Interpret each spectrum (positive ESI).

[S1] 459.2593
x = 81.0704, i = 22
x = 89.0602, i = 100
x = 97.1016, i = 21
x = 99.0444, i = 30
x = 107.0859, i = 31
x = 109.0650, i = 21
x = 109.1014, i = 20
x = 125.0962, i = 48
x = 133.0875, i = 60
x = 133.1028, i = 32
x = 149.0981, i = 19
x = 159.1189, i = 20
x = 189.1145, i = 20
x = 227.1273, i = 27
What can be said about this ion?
Best ion formula, uncertain: C23H39O9+. A better scan would help confirm this. Eluted at 3.9 min.
Assigned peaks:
- 81.0704 C6H9+
- 89.0602 C4H9O2+
- 97.1016 C7H13+
- 99.0444 C5H7O2+
- 107.0859 C8H11+
- 109.0650 C7H9O+
- 109.1014 C8H13+
- 125.0962 C8H13O+
- 227.1273 C12H19O4+

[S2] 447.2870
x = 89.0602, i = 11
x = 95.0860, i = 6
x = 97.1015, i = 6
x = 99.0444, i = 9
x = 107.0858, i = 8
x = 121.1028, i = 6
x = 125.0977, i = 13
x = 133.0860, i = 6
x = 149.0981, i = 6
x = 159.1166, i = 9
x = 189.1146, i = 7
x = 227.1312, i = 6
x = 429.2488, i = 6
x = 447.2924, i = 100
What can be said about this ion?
By mass alone: 159.1166 C12H15+, 107.0858 C8H11+, 99.0444 C5H7O2+, 97.1015 C7H13+, 95.0860 C7H11+, 89.0602 C4H9O2+. Eluted at 3.9 min.

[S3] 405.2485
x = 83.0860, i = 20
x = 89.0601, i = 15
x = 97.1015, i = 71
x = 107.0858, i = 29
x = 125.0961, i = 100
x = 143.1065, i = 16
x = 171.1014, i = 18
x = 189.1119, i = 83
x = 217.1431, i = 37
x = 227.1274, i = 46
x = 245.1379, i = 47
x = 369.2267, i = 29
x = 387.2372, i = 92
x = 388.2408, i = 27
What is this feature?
Best ion formula, uncertain: C20H37O8+. Eluted at 3.9 min.
Assigned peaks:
- 83.0860 C6H11+
- 89.0601 C4H9O2+
- 97.1015 C7H13+
- 107.0858 C8H11+
- 125.0961 C8H13O+
- 143.1065 C8H15O2+
- 171.1014 C9H15O3+
- 189.1119 C9H17O4+
- 217.1431 C11H21O4+ (loss of C9H16O4)
- 227.1274 C12H19O4+ (loss of C8H18O4)
- 245.1379 C12H21O5+ (loss of C8H16O3)
- 369.2267 C20H33O6+ (loss of 2 H2O)
- 387.2372 C20H35O7+ (loss of H2O)

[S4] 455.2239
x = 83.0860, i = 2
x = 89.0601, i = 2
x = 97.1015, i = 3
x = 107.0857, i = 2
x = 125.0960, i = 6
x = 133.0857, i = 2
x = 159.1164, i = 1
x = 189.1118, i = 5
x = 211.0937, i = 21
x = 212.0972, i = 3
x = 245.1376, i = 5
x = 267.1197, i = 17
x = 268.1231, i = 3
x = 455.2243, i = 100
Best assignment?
Best ion formula, uncertain: C21H36NaO9+. Eluted at 4.0 min.
Assigned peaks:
- 83.0860 C6H11+
- 89.0601 C4H9O2+
- 97.1015 C7H13+
- 107.0857 C8H11+
- 125.0960 C8H13O+
- 159.1164 C12H15+
- 189.1118 C9H17O4+
- 211.0937 C9H16NaO4+
- 245.1376 C12H21O5+
- 267.1197 C12H20NaO5+ (loss of C9H16O4)
- 455.2243 precursor

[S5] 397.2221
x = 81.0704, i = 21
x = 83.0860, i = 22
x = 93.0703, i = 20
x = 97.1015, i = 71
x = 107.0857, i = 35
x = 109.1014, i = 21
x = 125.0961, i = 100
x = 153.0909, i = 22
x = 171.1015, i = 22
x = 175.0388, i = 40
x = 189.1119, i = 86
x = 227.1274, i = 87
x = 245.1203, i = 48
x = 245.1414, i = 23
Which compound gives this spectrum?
Tentative formulas, best first: C21H33O7+ 0.66. The first would be C21H32O7 as [M+H]+. If C21H33O7+: fragments: 227.1274 C12H19O4+, 189.1119 C9H17O4+, 175.0388 C10H7O3+, 171.1015 C9H15O3+, 153.0909 C9H13O2+, 125.0961 C8H13O+, 109.1014 C8H13+, 107.0857 C8H11+, 97.1015 C7H13+, 93.0703 C7H9+, 83.0860 C6H11+, 81.0704 C6H9+. Eluted at 4.0 min.

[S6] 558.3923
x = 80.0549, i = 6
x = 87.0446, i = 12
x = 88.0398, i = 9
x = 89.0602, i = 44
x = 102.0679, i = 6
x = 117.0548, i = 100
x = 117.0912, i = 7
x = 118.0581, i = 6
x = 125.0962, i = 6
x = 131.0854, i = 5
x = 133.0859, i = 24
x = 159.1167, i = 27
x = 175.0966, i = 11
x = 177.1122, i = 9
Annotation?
By mass alone: 159.1167 C12H15+, 125.0962 C8H13O+, 117.0912 C6H13O2+, 117.0548 C5H9O3+, 89.0602 C4H9O2+, 88.0398 C3H6NO2+, 87.0446 C4H7O2+. Tentative formulas, best first: C30H57NO6P+ 0.27. Eluted at 4.0 min.

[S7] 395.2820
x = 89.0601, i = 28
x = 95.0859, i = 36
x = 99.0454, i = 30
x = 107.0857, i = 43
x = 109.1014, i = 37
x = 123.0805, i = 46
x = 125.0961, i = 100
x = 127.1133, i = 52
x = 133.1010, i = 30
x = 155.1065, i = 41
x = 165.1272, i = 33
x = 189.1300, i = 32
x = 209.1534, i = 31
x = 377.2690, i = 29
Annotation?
By mass alone: 165.1272 C11H17O+, 155.1065 C9H15O2+, 125.0961 C8H13O+, 123.0805 C8H11O+, 109.1014 C8H13+, 107.0857 C8H11+, 95.0859 C7H11+, 89.0601 C4H9O2+. Eluted at 4.1 min.

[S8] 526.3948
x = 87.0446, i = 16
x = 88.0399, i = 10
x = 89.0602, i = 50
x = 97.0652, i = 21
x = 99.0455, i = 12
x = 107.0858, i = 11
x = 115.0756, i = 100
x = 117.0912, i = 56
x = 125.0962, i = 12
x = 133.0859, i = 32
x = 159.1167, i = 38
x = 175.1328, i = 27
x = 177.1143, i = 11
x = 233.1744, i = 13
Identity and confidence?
Tentative formulas, best first: C26H56NO9+ 0.56. If C26H56NO9+: main product ions: 233.1744 C12H25O4+, 175.1328 C9H19O3+, 159.1167 C12H15+, 125.0962 C8H13O+, 117.0912 C6H13O2+, 115.0756 C6H11O2+, 107.0858 C8H11+, 97.0652 C6H9O+, 89.0602 C4H9O2+, 87.0446 C4H7O2+. Eluted at 4.1 min.

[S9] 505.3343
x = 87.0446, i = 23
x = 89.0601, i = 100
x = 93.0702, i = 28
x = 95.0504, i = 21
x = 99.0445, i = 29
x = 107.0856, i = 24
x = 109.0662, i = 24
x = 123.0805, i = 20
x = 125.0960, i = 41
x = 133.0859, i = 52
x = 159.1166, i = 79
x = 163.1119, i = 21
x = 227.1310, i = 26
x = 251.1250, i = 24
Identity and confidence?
[M+Na]+ of C24H50O9; probably PPG (8), CC(O)COC(C)COC(C)COC(C)COC(C)COC(C)COC(C)COC(C)CO or a near isomer. This ion alone may not settle the call. Eluted at 3.9 min.
Assigned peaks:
- 87.0446 C4H7O2+
- 89.0601 C4H9O2+
- 93.0702 C7H9+
- 99.0445 C5H7O2+
- 107.0856 C8H11+
- 123.0805 C8H11O+
- 125.0960 C8H13O+
- 159.1166 C12H15+
- 163.1119 C11H15O+

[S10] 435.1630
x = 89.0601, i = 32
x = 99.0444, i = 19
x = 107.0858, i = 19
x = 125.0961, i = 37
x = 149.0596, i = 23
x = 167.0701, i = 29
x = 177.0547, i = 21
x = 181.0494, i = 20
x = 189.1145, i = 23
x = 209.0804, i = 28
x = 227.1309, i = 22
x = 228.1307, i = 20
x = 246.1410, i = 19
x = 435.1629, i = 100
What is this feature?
Best ion formula, uncertain: C22H27O9+. This ion alone may not settle the call. Eluted at 4.0 min.
Assigned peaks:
- 89.0601 C4H9O2+
- 99.0444 C5H7O2+
- 107.0858 C8H11+
- 125.0961 C8H13O+
- 149.0596 C9H9O2+
- 167.0701 C9H11O3+
- 177.0547 C10H9O3+
- 181.0494 C9H9O4+
- 209.0804 C11H13O4+
- 246.1410 C19H18+•
- 435.1629 precursor

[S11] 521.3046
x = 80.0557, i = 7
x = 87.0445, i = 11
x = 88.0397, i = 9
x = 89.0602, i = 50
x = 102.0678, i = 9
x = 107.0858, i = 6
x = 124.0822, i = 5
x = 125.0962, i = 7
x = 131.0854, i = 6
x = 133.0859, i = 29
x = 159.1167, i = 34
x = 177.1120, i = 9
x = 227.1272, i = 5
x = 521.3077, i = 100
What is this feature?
By mass alone: 159.1167 C12H15+, 131.0854 C10H11+, 125.0962 C8H13O+, 107.0858 C8H11+, 89.0602 C4H9O2+, 88.0397 C3H6NO2+, 87.0445 C4H7O2+. Eluted at 3.9 min.

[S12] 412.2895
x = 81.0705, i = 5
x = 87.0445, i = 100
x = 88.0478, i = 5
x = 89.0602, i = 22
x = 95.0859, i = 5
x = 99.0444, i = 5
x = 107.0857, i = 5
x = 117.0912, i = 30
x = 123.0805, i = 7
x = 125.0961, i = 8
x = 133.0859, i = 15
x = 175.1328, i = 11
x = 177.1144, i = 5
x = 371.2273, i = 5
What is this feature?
Likely formula C19H38O8 ([M+NH4]+, ion C19H42NO8+). Eluted at 3.9 min.
Assigned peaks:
- 81.0705 C6H9+
- 87.0445 C4H7O2+
- 89.0602 C4H9O2+
- 95.0859 C7H11+
- 99.0444 C5H7O2+
- 107.0857 C8H11+
- 117.0912 C6H13O2+
- 123.0805 C8H11O+
- 125.0961 C8H13O+
- 175.1328 C9H19O3+

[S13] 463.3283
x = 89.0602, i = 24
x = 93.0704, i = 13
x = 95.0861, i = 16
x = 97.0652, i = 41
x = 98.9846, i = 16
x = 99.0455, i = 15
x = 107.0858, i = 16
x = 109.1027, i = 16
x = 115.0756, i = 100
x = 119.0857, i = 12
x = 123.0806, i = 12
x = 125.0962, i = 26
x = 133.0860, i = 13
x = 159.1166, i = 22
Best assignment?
By mass alone: 159.1166 C12H15+, 125.0962 C8H13O+, 123.0806 C8H11O+, 119.0857 C9H11+, 115.0756 C6H11O2+, 107.0858 C8H11+, 97.0652 C6H9O+, 95.0861 C7H11+, 93.0704 C7H9+, 89.0602 C4H9O2+. Eluted at 4.1 min.

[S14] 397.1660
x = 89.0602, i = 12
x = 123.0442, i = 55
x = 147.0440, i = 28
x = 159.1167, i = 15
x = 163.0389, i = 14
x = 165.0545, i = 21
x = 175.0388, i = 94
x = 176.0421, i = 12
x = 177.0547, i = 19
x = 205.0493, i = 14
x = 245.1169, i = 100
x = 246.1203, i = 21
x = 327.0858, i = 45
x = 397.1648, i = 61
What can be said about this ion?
Best ion formula, uncertain: C23H25O6+. Eluted at 3.9 min.
Assigned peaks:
- 123.0442 C7H7O2+
- 147.0440 C9H7O2+
- 159.1167 C12H15+
- 163.0389 C9H7O3+
- 165.0545 C9H9O3+
- 175.0388 C10H7O3+
- 177.0547 C10H9O3+
- 205.0493 C11H9O4+ (loss of C12H16O2)
- 245.1169 C15H17O3+ (loss of C8H8O3)
- 327.0858 C18H15O6+ (loss of C5H10)
- 397.1648 precursor

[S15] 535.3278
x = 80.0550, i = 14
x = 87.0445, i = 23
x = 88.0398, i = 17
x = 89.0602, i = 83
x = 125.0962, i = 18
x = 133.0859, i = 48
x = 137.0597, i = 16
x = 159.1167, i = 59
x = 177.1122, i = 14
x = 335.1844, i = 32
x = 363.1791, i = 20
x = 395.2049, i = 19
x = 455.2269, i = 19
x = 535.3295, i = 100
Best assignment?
By mass alone: 159.1167 C12H15+, 125.0962 C8H13O+, 89.0602 C4H9O2+, 88.0398 C3H6NO2+, 87.0445 C4H7O2+. Eluted at 4.0 min.

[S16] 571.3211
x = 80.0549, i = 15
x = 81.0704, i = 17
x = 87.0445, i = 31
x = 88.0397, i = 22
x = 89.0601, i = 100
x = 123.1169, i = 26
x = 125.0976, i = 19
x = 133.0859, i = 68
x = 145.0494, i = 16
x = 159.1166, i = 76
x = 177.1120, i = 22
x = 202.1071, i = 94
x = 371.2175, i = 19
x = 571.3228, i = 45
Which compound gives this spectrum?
By mass alone: 159.1166 C12H15+, 123.1169 C9H15+, 89.0601 C4H9O2+, 88.0397 C3H6NO2+, 87.0445 C4H7O2+, 81.0704 C6H9+. Tentative formulas, best first: C28H47N2O10+ 0.14. Eluted at 4.1 min.

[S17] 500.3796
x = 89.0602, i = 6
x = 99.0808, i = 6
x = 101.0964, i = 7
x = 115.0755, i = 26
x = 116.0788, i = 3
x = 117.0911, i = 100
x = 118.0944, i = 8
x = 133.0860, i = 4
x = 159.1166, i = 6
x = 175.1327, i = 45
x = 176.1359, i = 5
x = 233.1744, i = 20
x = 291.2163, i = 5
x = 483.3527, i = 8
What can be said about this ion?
Likely PPG (8), CC(O)COC(C)COC(C)COC(C)COC(C)COC(C)COC(C)COC(C)CO (C24H50O9, [M+NH4]+). Eluted at 4.0 min.
Assigned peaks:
- 89.0602 C4H9O2+
- 99.0808 C6H11O+
- 101.0964 C6H13O+
- 115.0755 C6H11O2+
- 117.0911 C6H13O2+
- 159.1166 C12H15+
- 175.1327 C9H19O3+
- 233.1744 C12H25O4+
- 483.3527 C24H51O9+ (loss of NH3)
Possible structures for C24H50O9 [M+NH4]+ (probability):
- PPG (8), CC(O)COC(C)COC(C)COC(C)COC(C)COC(C)COC(C)COC(C)CO, p=75%
- OCCCOCCCOCCCOCCCOCCCOCCCOCCCOCCCO, p=5%
- CC(O)COC(C)COC(C)COC(C)COCC(C)OCC(C)OCC(C)OCC(C)O, p=4%
- not listed, p=16%

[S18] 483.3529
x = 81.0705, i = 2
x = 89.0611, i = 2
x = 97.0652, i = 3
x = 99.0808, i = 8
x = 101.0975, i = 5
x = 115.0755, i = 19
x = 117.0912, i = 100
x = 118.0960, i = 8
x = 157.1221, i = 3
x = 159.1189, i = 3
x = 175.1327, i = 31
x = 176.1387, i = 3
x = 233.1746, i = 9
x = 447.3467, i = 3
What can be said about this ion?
Tentatively PPG (8), CC(O)COC(C)COC(C)COC(C)COC(C)COC(C)COC(C)COC(C)CO (C24H50O9, [M+H]+). Class: Organooxygen compounds. Eluted at 4.0 min.
Assigned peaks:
- 99.0808 C6H11O+
- 115.0755 C6H11O2+
- 117.0912 C6H13O2+
- 175.1327 C9H19O3+
- 233.1746 C12H25O4+
Possible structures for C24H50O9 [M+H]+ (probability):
- PPG (8), CC(O)COC(C)COC(C)COC(C)COC(C)COC(C)COC(C)COC(C)CO, p=62%
- CC(O)COC(C)COC(C)COC(C)COCC(C)OCC(C)OCC(C)OCC(C)O, p=6%
- OCCCOCCCOCCCOCCCOCCCOCCCOCCCOCCCO, p=6%
- not listed, p=26%

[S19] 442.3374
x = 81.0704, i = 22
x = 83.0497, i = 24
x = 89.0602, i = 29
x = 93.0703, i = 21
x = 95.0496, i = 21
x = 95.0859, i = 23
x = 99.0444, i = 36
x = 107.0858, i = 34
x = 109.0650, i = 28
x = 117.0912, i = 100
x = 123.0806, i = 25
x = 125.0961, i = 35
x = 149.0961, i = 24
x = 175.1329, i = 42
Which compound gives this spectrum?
Tentatively PPG (7), CC(O)COC(C)COC(C)COC(C)COC(C)COC(C)COC(C)CO or a related isomer (C21H44O8, [M+NH4]+). Eluted at 4.0 min.
Assigned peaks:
- 81.0704 C6H9+
- 83.0497 C5H7O+
- 89.0602 C4H9O2+
- 93.0703 C7H9+
- 95.0496 C6H7O+
- 95.0859 C7H11+
- 99.0444 C5H7O2+
- 107.0858 C8H11+
- 109.0650 C7H9O+
- 117.0912 C6H13O2+
- 123.0806 C8H11O+
- 125.0961 C8H13O+
- 149.0961 C10H13O+
- 175.1329 C9H19O3+
Possible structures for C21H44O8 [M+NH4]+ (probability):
- PPG (7), CC(O)COC(C)COC(C)COC(C)COC(C)COC(C)COC(C)CO, p=21%
- not listed, p=79%

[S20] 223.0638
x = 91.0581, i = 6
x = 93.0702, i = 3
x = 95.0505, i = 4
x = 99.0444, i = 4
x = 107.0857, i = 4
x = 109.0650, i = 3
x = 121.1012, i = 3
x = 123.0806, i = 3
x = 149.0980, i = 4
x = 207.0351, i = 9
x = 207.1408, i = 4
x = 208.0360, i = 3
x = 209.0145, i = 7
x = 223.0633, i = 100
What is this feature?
Reads as inorganic or metal-containing ion. A better scan would help confirm this. Eluted at 4.1 min.

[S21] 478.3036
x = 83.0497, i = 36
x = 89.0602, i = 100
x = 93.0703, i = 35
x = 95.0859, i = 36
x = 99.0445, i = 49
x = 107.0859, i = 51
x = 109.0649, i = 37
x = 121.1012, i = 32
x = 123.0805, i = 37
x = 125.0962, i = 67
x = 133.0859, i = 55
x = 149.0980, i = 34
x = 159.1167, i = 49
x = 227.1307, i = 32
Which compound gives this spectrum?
By mass alone: 159.1167 C12H15+, 125.0962 C8H13O+, 123.0805 C8H11O+, 121.1012 C9H13+, 109.0649 C7H9O+, 107.0859 C8H11+, 99.0445 C5H7O2+, 95.0859 C7H11+, 93.0703 C7H9+, 89.0602 C4H9O2+, 83.0497 C5H7O+. Eluted at 4.0 min.

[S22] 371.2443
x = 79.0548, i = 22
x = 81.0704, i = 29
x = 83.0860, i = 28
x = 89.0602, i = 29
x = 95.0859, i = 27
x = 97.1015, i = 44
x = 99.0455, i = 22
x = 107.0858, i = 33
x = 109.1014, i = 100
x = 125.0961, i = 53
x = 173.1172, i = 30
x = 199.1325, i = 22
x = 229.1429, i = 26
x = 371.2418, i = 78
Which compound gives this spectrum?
By mass alone: 173.1172 C9H17O3+, 125.0961 C8H13O+, 109.1014 C8H13+, 107.0858 C8H11+, 97.1015 C7H13+, 95.0859 C7H11+, 89.0602 C4H9O2+, 83.0860 C6H11+, 81.0704 C6H9+, 79.0548 C6H7+. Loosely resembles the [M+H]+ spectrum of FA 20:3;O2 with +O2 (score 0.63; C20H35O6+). Eluted at 4.1 min.

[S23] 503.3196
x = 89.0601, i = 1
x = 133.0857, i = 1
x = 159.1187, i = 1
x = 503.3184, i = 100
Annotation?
Likely formula C24H48O9 ([M+Na]+, ion C24H48NaO9+). This ion alone may not settle the call. Eluted at 4.0 min.
Assigned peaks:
- 89.0601 C4H9O2+
- 503.3184 precursor

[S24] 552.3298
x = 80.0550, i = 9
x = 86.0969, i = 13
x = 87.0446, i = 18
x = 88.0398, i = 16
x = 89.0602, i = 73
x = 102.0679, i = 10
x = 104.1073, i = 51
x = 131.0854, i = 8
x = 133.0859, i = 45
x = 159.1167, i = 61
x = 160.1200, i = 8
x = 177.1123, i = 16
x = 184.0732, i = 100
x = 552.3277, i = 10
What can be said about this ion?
A weak lead: PC 18:1;O, C26H50NO9P, [M+H]+. A better scan would help confirm this. Eluted at 3.9 min.
Assigned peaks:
- 86.0969 C5H12N+
- 87.0446 C4H7O2+
- 88.0398 C3H6NO2+
- 89.0602 C4H9O2+
- 104.1073 C5H14NO+
- 131.0854 C10H11+
- 159.1167 C12H15+
- 184.0732 C5H15NO4P+
- 552.3277 precursor

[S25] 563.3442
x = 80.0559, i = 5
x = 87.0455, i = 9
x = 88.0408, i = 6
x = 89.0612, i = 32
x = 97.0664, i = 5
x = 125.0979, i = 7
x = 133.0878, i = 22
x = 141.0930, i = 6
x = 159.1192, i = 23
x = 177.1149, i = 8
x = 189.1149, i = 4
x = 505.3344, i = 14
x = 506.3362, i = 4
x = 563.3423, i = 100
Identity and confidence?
Unassigned. Eluted at 4.1 min.

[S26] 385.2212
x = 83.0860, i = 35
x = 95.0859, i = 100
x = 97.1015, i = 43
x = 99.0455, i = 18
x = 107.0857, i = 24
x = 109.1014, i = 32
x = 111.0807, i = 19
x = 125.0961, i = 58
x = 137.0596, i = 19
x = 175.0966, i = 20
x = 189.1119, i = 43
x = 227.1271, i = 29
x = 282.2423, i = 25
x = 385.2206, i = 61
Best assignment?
Best ion formula, uncertain: C20H33O7+. This ion alone may not settle the call. Eluted at 4.1 min.
Assigned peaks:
- 83.0860 C6H11+
- 95.0859 C7H11+
- 97.1015 C7H13+
- 107.0857 C8H11+
- 109.1014 C8H13+
- 111.0807 C7H11O+
- 125.0961 C8H13O+
- 137.0596 C8H9O2+
- 175.0966 C8H15O4+
- 189.1119 C9H17O4+ (loss of C11H16O3)
- 227.1271 C12H19O4+ (loss of C8H14O3)
- 385.2206 precursor

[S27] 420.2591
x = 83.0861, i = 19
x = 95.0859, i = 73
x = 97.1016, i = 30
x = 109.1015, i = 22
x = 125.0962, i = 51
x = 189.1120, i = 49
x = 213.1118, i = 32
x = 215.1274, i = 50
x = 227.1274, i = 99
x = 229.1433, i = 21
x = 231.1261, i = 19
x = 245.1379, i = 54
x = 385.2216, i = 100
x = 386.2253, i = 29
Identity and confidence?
Best ion formula, uncertain: C20H38NO8+. Eluted at 4.1 min.
Assigned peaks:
- 83.0861 C6H11+
- 95.0859 C7H11+
- 97.1016 C7H13+
- 109.1015 C8H13+
- 125.0962 C8H13O+
- 189.1120 C9H17O4+
- 213.1118 C11H17O4+
- 215.1274 C11H19O4+
- 227.1274 C12H19O4+ (loss of C8H19NO4)
- 229.1433 C12H21O4+ (loss of C8H17NO4)
- 231.1261 C14H17NO2+•
- 245.1379 C12H21O5+ (loss of C8H17NO3)
- 385.2216 C20H33O7+ (loss of H2O + NH3)

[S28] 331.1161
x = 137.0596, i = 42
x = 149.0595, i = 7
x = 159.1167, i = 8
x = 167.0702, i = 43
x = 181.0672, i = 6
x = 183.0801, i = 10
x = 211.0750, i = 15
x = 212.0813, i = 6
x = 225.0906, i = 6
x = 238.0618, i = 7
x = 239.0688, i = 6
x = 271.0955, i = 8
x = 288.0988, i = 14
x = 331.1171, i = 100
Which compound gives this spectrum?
Likely formula C18H18O6 ([M+H]+, ion C18H19O6+). Eluted at 4.0 min.
Assigned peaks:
- 137.0596 C8H9O2+ (loss of C10H10O4)
- 149.0595 C9H9O2+ (loss of C9H10O4)
- 159.1167 C12H15+ (loss of C6H4O6)
- 167.0702 C9H11O3+ (loss of C9H8O3)
- 183.0801 C13H11O+ (loss of C5H8O5)
- 211.0750 C14H11O2+ (loss of C4H8O4)
- 225.0906 C15H13O2+ (loss of C3H6O4)
- 238.0618 C15H10O3+•
- 271.0955 C16H15O4+ (loss of C2H4O2)
- 288.0988 C16H16O5+•
- 331.1171 precursor

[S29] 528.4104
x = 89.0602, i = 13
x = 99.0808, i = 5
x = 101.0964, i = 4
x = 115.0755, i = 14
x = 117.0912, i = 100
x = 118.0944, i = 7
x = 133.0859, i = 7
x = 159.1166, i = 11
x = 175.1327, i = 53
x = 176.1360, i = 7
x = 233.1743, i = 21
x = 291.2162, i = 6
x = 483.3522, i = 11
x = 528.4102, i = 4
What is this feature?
Likely formula C26H54O9 ([M+NH4]+, ion C26H58NO9+). Eluted at 3.9 min.
Assigned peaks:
- 89.0602 C4H9O2+
- 99.0808 C6H11O+
- 101.0964 C6H13O+
- 115.0755 C6H11O2+
- 117.0912 C6H13O2+
- 159.1166 C12H15+
- 175.1327 C9H19O3+
- 233.1743 C12H25O4+
- 483.3522 C24H51O9+ (loss of C2H7N)
- 528.4102 precursor
Possible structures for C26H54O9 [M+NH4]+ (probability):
- CCOCC(C)OCC(C)OCC(C)OCC(C)OCC(C)OCC(C)OCC(C)OCC(C)O, p=24%
- CCOC(C)COC(C)COC(C)COC(C)COC(C)COC(C)COC(C)COC(C)CO, p=15%
- not listed, p=61%

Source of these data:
Source given for the study: drinking fountain
Acquired on: Q Exactive
Preparation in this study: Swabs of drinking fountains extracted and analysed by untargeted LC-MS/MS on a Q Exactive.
Material: drinking fountain swab
Setting: public drinking fountain
Title: Wide MS Course Human Habitat Group 5
Accession: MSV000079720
